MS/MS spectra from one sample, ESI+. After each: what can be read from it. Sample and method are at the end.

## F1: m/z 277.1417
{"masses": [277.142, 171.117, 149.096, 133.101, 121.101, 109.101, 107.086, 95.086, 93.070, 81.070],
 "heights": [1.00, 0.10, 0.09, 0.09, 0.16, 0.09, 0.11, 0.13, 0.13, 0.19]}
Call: Ion C14H22NaO4+, likely [M+Na]+ of C14H22O4; structure open. This scan alone may not settle the call. Confidence 0.84. Retention 4.6 min.

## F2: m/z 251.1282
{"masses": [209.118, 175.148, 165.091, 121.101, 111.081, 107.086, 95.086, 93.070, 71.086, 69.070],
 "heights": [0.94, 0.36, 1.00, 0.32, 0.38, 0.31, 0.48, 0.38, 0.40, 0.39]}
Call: Mass differences fit C2H2O to 209.118. Main product ions: 209.118 C12H17O3+, 165.091 C10H13O2+, 95.086 C7H11+, 93.070 C7H9+, 71.086 C5H11+, 69.070 C5H9+. Ion C14H19O4+, likely [M+H]+ of C14H18O4; structure open. Confidence 0.84. Retention 4.6 min.
Possible structures for C14H18O4 [M+H]+ (probability): C=C(C)C(=O)OC1C2CC3(C)C1OC(=O)C3C2C 0.05; C=C(C)C(=O)OC1C2OC(=O)C3CC1C(C)(C)C32 0.05; other 0.90

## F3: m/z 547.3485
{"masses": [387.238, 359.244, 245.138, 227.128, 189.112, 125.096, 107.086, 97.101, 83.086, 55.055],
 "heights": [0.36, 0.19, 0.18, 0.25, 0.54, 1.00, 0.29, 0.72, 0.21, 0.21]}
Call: Assigned ions: 387.238 C20H35O7+, 227.128 C12H19O4+, 189.112 C9H17O4+, 125.096 C8H13O+, 107.086 C8H11+, 97.101 C7H13+. Ion C28H51O10+, likely [M+H]+ of C28H50O10; structure open. Confidence 0.83. Retention 4.6 min.

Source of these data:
Organism or sample type: Homo sapiens
Mass spectrometer: Q Exactive
Run details: material: skin swab
Dataset: Pharm vs Control Skin study
Tags: Skin, Metabolomics, Drugs
